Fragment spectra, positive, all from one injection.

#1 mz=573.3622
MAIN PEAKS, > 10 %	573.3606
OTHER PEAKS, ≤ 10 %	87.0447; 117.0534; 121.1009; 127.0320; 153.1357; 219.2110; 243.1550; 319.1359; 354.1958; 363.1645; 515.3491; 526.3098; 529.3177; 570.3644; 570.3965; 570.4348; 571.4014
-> Ion formula probably C28H54NaO10+. This scan alone may not settle the call. Retention time: 414 s.

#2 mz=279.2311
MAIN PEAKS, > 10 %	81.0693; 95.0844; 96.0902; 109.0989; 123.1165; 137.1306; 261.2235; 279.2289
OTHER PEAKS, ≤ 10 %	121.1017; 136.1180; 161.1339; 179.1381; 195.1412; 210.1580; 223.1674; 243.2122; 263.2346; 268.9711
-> Likely formula C18H30O2 ([M+H]+, ion C18H31O2+). This scan alone may not settle the call. (p = 0.72). Retention time: 415 s.
Assigned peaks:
- 81.0693 C6H9+
- 95.0844 C7H11+
- 123.1165 C9H15+
- 223.1674 C14H23O2+ (loss of C4H8)
- 279.2289 C18H31O2+ precursor

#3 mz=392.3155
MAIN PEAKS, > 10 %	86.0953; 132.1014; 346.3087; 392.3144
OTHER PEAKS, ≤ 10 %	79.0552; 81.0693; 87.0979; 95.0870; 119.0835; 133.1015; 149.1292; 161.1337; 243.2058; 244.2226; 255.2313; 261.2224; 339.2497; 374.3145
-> Likely formula C24H41NO3 ([M+H]+, ion C24H42NO3+). Class: Carboxylic acids and derivatives. This scan alone may not settle the call. (p = 0.79). Retention time: 416 s.
Assigned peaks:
- 81.0693 C6H9+
- 86.0953 C5H12N+
- 132.1014 C6H14NO2+
- 255.2313 C16H31O2+
- 346.3087 C23H40NO+ (loss of CH2O2)
- 392.3144 C24H42NO3+ precursor

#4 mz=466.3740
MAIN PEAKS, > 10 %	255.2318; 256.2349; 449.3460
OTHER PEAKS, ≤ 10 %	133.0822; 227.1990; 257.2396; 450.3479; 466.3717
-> Ion formula probably C24H52NO7+. This scan alone may not settle the call. Retention time: 417 s.

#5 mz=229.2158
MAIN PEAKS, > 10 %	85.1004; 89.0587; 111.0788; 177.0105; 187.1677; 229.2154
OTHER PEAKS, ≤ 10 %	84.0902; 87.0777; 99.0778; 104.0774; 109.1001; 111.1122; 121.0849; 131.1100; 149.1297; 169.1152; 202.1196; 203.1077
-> Likely formula C14H28O2 ([M+H]+, ion C14H29O2+). Retention time: 418 s.

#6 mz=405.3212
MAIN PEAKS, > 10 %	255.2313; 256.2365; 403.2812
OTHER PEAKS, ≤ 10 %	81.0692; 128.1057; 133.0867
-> Tentatively 2-[2-[2-(2-hydroxyethoxy)ethoxy]ethoxy]ethyl tetradecanoate, CCCCCCCCCCCCCC(=O)OCCOCCOCCOCCO or a related isomer (C22H44O6, [M+H]+). Class: Fatty Acyls. (p = 0.53). Retention time: 419 s.
Assigned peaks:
- 255.2313 C16H31O2+
Ranked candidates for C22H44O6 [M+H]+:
- 2-[2-[2-(2-hydroxyethoxy)ethoxy]ethoxy]ethyl tetradecanoate, CCCCCCCCCCCCCC(=O)OCCOCCOCCOCCO: 0.53
- other: 0.47

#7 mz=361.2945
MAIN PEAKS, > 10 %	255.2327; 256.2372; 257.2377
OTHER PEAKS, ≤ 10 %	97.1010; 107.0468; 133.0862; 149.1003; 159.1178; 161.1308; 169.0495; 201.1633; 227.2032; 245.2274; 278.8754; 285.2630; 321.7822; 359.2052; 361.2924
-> Ion formula probably C20H41O5+. This scan alone may not settle the call. Retention time: 420 s.

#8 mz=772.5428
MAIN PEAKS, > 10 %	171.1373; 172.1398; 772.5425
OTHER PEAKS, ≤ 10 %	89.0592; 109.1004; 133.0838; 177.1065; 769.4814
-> By mass alone: 171.1373 C10H19O2+, 89.0592 C4H9O2+. Retention time: 420 s.

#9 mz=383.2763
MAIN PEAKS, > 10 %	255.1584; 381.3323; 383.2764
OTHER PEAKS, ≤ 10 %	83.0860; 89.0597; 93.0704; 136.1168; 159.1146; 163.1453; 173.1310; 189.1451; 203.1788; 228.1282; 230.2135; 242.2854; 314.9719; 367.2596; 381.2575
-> Ion formula probably C20H40NaO5+. Another ion of the same compound would help confirm this. Retention time: 421 s.

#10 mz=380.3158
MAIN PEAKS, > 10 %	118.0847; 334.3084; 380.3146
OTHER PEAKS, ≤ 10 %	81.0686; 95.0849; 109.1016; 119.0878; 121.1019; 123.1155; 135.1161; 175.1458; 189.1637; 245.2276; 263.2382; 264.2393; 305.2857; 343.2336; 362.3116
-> Tentatively the lipid FA 18:2 amide of valine (C23H41NO3, [M+H]+). This scan alone may not settle the call. (p = 0.54). Retention time: 424 s.
Assigned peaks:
- 81.0686 C6H9+
- 95.0849 C7H11+
- 118.0847 C5H12NO2+
- 123.1155 C9H15+
- 135.1161 C10H15+
- 334.3084 C22H40NO+ (loss of CH2O2)
- 380.3146 C23H42NO3+ precursor

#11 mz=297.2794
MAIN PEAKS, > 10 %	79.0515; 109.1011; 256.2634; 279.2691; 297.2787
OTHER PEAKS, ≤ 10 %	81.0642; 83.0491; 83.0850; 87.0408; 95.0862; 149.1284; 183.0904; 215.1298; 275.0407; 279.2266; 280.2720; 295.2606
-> Ion formula C19H37O2+; adduct and structure open. This scan alone may not settle the call. Retention time: 424 s.

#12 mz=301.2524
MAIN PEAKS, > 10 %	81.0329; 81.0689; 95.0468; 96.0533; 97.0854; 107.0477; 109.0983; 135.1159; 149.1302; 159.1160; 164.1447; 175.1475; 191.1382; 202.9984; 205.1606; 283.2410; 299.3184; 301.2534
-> Neutral losses: H2O to 283.2410. By mass alone: 159.1160 C12H15+, 135.1159 C10H15+, 81.0689 C6H9+, 81.0329 C5H5O+. Retention time: 426 s.

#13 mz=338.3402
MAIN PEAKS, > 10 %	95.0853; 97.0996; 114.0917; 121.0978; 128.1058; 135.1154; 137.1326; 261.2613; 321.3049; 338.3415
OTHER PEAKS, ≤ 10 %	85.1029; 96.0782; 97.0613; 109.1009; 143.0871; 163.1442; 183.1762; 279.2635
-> Ion formula probably C22H44NO+. This scan alone may not settle the call. Retention time: 427 s.

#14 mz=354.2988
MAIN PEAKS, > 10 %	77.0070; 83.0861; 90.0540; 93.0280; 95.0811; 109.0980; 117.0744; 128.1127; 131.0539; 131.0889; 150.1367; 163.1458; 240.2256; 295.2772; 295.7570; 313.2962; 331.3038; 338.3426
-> Ion formula C21H40NO3+; adduct and structure open. This scan alone may not settle the call. Some main peaks are unassigned, so the spectrum may be mixed. Retention time: 427 s.

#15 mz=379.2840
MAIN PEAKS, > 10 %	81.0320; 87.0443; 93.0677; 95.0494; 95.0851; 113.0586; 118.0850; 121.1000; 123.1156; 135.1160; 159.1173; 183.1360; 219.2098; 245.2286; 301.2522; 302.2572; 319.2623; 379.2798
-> Likely formula C23H38O4 ([M+H]+, ion C23H39O4+). (p = 0.83). Retention time: 427 s.
Assigned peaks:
- 81.0320 C5H5O+
- 87.0443 C4H7O2+
- 95.0494 C6H7O+
- 95.0851 C7H11+
- 113.0586 C6H9O2+
- 121.1000 C9H13+
- 123.1156 C9H15+
- 135.1160 C10H15+
- 183.1360 C11H19O2+
- 219.2098 C16H27+
- 319.2623 C21H35O2+ (loss of C2H4O2)
- 379.2798 C23H39O4+ precursor
Ranked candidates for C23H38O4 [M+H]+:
- Persenone A, CCCCCC=CCC=CCCCCCC=CC(=O)CC(O)COC(C)=O: 0.43
- other: 0.57

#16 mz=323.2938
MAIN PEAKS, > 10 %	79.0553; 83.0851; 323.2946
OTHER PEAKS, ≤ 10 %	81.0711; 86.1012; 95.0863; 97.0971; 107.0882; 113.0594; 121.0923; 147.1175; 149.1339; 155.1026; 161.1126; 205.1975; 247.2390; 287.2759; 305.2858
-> By mass alone: 113.0594 C6H9O2+, 83.0851 C6H11+. Retention time: 433 s.

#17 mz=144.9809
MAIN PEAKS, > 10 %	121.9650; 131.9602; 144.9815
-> Likely inorganic or metal-containing ion. (p = 0.80). Retention time: 433 s.

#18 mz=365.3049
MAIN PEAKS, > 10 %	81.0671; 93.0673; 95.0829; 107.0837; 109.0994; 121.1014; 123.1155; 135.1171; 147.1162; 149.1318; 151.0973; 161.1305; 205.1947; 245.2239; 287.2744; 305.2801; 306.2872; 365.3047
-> Ion formula C23H41O3+; adduct and structure open. This scan alone may not settle the call. Retention time: 434 s.

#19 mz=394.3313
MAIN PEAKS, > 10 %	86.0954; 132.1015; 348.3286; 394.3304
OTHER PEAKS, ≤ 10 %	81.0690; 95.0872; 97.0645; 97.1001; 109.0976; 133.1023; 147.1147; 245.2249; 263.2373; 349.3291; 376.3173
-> Tentatively the lipid FA 18:2 amide of leucine (C24H43NO3, [M+H]+). (p = 0.65). Retention time: 435 s.
Assigned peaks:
- 81.0690 C6H9+
- 86.0954 C5H12N+
- 132.1015 C6H14NO2+
- 376.3173 C24H42NO2+ (loss of H2O)
- 394.3304 C24H44NO3+ precursor

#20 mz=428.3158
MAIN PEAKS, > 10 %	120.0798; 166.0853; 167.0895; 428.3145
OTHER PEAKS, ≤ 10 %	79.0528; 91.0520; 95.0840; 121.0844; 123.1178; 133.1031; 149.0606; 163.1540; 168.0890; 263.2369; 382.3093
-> Tentatively the lipid FA 18:2 amide of phenylalanine (C27H41NO3, [M+H]+). This scan alone may not settle the call. (p = 0.69). Retention time: 437 s.
Assigned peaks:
- 120.0798 C8H10N+
- 166.0853 C9H12NO2+
- 382.3093 C26H40NO+ (loss of CH2O2)
- 428.3145 C27H42NO3+ precursor

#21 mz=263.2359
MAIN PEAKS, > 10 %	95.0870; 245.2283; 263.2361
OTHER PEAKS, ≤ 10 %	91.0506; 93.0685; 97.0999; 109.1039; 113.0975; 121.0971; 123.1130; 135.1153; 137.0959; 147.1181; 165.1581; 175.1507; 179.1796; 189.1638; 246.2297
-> Ion formula C18H31O+; adduct and structure open. This scan alone may not settle the call. Retention time: 438 s.

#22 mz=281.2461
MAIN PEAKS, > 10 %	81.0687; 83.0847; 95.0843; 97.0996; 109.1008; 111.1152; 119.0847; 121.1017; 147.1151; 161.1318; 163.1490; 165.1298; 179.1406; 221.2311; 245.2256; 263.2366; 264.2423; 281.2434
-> Likely formula C18H32O2 ([M+H]+, ion C18H33O2+). Retention time: 438 s.

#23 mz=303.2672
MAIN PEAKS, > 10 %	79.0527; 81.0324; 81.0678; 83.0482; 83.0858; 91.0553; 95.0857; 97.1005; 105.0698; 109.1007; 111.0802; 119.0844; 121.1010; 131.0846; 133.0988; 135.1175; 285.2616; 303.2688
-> By mass alone: 131.0846 C10H11+, 121.1010 C9H13+, 119.0844 C9H11+, 111.0802 C7H11O+, 109.1007 C8H13+, 105.0698 C8H9+, 97.1005 C7H13+. Retention time: 440 s.

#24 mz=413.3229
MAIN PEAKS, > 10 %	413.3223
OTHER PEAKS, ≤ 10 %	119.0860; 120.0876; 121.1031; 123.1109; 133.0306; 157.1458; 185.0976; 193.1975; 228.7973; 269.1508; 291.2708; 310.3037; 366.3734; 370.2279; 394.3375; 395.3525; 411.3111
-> Ion formula probably C22H46NaO5+. Another ion of the same compound would help confirm this. Retention time: 440 s.

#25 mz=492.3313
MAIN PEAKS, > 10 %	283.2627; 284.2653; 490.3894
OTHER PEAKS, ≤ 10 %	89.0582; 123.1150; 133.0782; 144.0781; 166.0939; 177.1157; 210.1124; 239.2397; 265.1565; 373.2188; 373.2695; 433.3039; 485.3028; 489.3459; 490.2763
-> Ion formula probably C28H46NO6+. This scan alone may not settle the call. Retention time: 440 s.

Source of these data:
Organism or sample type: Homo sapiens
MS platform: maXis
Study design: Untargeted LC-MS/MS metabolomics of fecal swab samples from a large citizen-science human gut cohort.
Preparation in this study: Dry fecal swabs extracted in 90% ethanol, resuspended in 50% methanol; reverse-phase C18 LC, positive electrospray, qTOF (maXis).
Material: feces
Clinical group: healthy
Extract: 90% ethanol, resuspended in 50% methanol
Dataset: AmericanGut3K dataset
